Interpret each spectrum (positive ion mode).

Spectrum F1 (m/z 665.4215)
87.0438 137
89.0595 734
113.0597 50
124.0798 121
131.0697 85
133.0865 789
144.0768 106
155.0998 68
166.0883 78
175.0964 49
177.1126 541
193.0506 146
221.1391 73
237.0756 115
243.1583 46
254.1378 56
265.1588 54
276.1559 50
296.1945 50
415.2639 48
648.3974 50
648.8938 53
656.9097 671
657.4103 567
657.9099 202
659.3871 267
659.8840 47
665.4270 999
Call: Fragments with one fitting formula: 131.0697 C6H11O3+, 113.0597 C6H9O2+, 89.0595 C4H9O2+, 87.0438 C4H7O2+. Retention 218 s.

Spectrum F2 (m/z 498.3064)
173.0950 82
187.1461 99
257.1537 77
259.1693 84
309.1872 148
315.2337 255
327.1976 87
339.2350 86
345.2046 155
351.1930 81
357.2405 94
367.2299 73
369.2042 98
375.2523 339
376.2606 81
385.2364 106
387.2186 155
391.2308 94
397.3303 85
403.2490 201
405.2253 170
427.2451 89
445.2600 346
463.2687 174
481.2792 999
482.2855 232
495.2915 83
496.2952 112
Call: Likely formula C26H40O8 ([M+NH4]+, ion C26H44NO8+). Retention 219 s.
Peak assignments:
173.0950: C12H13O+
257.1537: C17H21O2+
259.1693: C17H23O2+
357.2405: C23H33O3+
369.2042: C23H29O4+
375.2523: C23H35O4+
385.2364: C24H33O4+
391.2308: C19H35O8+
405.2253: C23H33O6+ loss of C3H11NO2
427.2451: C26H35O5+ loss of H9NO3
463.2687: C26H39O7+ loss of H2O + NH3
481.2792: C26H41O8+ loss of NH3

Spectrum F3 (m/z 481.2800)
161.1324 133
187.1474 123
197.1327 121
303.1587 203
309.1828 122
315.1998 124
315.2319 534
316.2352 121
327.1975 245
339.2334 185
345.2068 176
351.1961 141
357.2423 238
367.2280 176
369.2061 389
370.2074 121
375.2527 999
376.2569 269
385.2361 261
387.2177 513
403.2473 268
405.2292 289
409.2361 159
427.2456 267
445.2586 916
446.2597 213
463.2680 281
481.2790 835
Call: Likely formula C26H40O8 ([M+H]+, ion C26H41O8+). Retention 219 s.
Peak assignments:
161.1324: C12H17+
187.1474: C14H19+
197.1327: C15H17+
303.1587: C18H23O4+
315.2319: C21H31O2+
351.1961: C23H27O3+
357.2423: C23H33O3+
369.2061: C23H29O4+
375.2527: C23H35O4+
385.2361: C24H33O4+ loss of C2H8O4
403.2473: C24H35O5+ loss of C2H6O3
409.2361: C26H33O4+ loss of H8O4
427.2456: C26H35O5+ loss of 3 H2O
445.2586: C26H37O6+ loss of 2 H2O
463.2680: C26H39O7+ loss of H2O
481.2790: C26H41O8+ precursor

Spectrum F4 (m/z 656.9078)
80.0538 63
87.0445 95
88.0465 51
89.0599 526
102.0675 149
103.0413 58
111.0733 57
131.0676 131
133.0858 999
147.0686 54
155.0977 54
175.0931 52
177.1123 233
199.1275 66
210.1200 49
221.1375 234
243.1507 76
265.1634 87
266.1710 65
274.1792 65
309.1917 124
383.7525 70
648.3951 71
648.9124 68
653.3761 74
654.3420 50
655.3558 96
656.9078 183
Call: Fragments with one fitting formula: 133.0858 C6H13O3+, 89.0599 C4H9O2+, 87.0445 C4H7O2+. Retention 219 s.

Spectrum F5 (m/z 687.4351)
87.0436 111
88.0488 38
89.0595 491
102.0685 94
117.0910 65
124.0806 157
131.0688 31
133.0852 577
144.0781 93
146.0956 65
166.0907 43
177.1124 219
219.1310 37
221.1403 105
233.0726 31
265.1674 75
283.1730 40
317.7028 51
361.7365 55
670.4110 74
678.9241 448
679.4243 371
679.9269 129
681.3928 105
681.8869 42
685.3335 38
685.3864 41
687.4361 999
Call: Fragments with one fitting formula: 146.0956 C10H12N+, 117.0910 C6H13O2+, 89.0595 C4H9O2+, 87.0436 C4H7O2+. Retention 220 s.

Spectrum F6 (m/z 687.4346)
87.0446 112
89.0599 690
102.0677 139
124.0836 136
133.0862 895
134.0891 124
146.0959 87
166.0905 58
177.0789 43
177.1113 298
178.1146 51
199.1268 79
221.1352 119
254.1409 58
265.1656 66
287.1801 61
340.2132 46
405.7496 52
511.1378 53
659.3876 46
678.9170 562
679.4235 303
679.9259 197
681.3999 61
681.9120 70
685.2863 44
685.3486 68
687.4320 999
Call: Fragments with one fitting formula: 146.0959 C10H12N+, 133.0862 C6H13O3+, 89.0599 C4H9O2+. Retention 221 s.

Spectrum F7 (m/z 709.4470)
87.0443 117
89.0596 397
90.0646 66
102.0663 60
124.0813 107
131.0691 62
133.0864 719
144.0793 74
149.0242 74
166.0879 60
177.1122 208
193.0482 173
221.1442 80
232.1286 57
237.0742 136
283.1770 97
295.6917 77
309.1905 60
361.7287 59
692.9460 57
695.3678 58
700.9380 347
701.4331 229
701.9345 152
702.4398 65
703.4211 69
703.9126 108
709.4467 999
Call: Ion formula probably C34H65N2O13+. Another ion of the same compound would help confirm this. Retention 221 s.
Peak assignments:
87.0443: C4H7O2+
89.0596: C4H9O2+
131.0691: C6H11O3+
133.0864: C6H13O3+
193.0482: C10H9O4+
237.0742: C12H13O5+
283.1770: C15H25NO4+•
309.1905: C14H29O7+
709.4467: C34H65N2O13+ precursor

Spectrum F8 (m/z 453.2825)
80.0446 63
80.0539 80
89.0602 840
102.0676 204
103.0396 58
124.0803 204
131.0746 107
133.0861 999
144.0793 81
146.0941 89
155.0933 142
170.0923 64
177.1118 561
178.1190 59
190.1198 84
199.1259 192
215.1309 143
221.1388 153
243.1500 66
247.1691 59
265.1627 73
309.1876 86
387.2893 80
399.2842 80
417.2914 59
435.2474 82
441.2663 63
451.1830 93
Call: Fragments with one fitting formula: 133.0861 C6H13O3+. Retention 221 s.

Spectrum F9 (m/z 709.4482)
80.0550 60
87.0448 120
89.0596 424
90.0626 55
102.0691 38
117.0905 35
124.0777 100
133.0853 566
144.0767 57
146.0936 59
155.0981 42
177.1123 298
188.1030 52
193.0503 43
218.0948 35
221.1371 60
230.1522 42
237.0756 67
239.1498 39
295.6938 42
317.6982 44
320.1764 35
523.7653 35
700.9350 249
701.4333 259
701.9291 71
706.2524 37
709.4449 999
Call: Ion formula probably C34H65N2O13+. Another ion of the same compound would help confirm this. Retention 222 s.
Peak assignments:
87.0448: C4H7O2+
89.0596: C4H9O2+
117.0905: C6H13O2+
133.0853: C6H13O3+
221.1371: C10H21O5+
237.0756: C12H13O5+
709.4449: C34H65N2O13+ precursor

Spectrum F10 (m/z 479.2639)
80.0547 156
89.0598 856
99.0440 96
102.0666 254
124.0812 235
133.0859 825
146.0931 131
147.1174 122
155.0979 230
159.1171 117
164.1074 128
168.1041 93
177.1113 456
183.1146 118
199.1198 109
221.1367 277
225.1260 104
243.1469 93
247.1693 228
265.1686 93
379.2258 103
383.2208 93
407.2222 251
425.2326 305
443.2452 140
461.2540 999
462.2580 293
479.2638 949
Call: Ion formula probably C26H39O8+. Retention 223 s.
Peak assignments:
89.0598: C4H9O2+
99.0440: C5H7O2+
133.0859: C6H13O3+
147.1174: C11H15+
159.1171: C12H15+
225.1260: C16H17O+
247.1693: C16H23O2+
379.2258: C25H31O3+
383.2208: C24H31O4+ loss of C2H8O4
407.2222: C26H31O4+ loss of H8O4
425.2326: C26H33O5+ loss of 3 H2O
461.2540: C26H37O7+ loss of H2O
479.2638: C26H39O8+ precursor

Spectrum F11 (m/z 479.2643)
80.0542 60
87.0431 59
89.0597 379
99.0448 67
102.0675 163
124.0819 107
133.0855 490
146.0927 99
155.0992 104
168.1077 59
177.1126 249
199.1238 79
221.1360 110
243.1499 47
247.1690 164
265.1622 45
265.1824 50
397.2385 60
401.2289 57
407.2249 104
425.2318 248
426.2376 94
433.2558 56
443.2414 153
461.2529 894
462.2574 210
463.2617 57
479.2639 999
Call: Ion formula probably C26H39O8+. Retention 223 s.
Peak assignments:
87.0431: C4H7O2+
89.0597: C4H9O2+
99.0448: C5H7O2+
133.0855: C6H13O3+
247.1690: C16H23O2+
425.2318: C26H33O5+ loss of 3 H2O
433.2558: C25H37O6+ loss of CH2O2
443.2414: C26H35O6+ loss of 2 H2O
461.2529: C26H37O7+ loss of H2O
479.2639: C26H39O8+ precursor

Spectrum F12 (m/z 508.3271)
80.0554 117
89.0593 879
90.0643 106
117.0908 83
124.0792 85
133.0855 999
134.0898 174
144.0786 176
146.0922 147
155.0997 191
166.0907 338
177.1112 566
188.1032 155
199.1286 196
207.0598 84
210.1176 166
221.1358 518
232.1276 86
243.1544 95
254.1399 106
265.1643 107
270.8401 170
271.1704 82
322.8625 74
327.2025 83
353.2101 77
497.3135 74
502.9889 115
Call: Ion formula probably C28H46NO7+. A better scan would help confirm this. Retention 225 s.
Peak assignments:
117.0908: C6H13O2+
265.1643: C12H25O6+

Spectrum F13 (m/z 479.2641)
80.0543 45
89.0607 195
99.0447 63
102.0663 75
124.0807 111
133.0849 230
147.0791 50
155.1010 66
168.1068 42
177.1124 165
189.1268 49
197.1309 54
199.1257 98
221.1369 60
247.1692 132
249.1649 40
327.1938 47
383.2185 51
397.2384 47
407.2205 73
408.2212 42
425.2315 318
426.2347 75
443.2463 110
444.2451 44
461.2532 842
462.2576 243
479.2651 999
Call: Likely formula C26H38O8 ([M+H]+, ion C26H39O8+). A better scan would help confirm this. Retention 225 s.
Peak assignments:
99.0447: C5H7O2+
133.0849: C6H13O3+
147.0791: C10H11O+
189.1268: C13H17O+
221.1369: C10H21O5+
247.1692: C16H23O2+
327.1938: C21H27O3+
407.2205: C26H31O4+ loss of H8O4
425.2315: C26H33O5+ loss of 3 H2O
461.2532: C26H37O7+ loss of H2O
479.2651: C26H39O8+ precursor

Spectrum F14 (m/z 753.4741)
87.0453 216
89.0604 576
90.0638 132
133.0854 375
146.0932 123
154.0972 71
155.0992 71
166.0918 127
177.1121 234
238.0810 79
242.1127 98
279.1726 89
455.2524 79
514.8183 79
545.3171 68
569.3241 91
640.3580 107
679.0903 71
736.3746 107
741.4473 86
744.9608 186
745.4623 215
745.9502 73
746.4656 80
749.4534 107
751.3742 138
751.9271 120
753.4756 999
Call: Ion formula probably C36H74KO13+. Retention 225 s.

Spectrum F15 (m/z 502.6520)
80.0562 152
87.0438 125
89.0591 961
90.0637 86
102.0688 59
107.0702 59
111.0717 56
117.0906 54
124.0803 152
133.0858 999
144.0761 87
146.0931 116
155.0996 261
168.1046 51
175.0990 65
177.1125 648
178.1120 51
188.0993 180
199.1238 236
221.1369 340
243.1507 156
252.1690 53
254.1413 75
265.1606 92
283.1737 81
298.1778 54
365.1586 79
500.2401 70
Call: Fragments with one fitting formula: 144.0761 C5H10N3O2+, 133.0858 C6H13O3+, 117.0906 C6H13O2+, 107.0702 C4H11O3+, 89.0591 C4H9O2+, 87.0438 C4H7O2+. Retention 226 s.

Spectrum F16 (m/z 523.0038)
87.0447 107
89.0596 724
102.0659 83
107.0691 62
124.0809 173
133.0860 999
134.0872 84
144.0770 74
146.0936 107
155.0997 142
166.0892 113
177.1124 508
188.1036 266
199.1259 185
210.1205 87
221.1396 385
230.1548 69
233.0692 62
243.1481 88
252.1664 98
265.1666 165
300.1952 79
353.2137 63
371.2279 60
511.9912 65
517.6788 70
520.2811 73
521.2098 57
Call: Fragments with one fitting formula: 133.0860 C6H13O3+, 102.0659 C3H8N3O+, 89.0596 C4H9O2+. Retention 226 s.

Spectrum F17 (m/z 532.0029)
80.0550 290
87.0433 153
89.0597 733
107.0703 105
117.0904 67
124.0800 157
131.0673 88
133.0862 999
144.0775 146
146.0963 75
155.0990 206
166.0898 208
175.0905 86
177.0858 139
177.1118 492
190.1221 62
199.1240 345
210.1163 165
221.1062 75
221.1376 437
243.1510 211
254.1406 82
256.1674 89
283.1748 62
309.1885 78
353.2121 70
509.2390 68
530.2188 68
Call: Fragments with one fitting formula: 146.0963 C10H12N+, 133.0862 C6H13O3+, 107.0703 C4H11O3+, 89.0597 C4H9O2+, 87.0433 C4H7O2+. Retention 228 s.

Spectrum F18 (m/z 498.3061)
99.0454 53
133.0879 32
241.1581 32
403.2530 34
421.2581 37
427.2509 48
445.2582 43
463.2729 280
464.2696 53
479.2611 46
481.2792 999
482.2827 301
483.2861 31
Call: Ion formula probably C26H44NO8+. A better scan would help confirm this. Retention 229 s.
Peak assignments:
445.2582: C26H37O6+ loss of 2 H2O + NH3
481.2792: C26H41O8+ loss of NH3

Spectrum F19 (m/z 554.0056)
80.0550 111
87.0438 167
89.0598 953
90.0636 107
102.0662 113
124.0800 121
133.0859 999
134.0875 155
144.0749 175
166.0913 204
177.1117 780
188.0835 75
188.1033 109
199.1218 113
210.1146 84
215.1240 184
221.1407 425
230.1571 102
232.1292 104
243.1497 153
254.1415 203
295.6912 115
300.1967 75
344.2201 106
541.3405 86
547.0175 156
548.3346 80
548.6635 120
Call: Fragments with one fitting formula: 133.0859 C6H13O3+, 102.0662 C3H8N3O+, 89.0598 C4H9O2+, 87.0438 C4H7O2+. Retention 229 s.

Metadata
Organism or sample type: Homo sapiens
Acquired on: maXis impact HD
Extract: 90% ethanol-water
Method: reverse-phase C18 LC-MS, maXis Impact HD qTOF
Material: stool (fecal swab)
Project: American Gut Phase 1 - Metabolomics
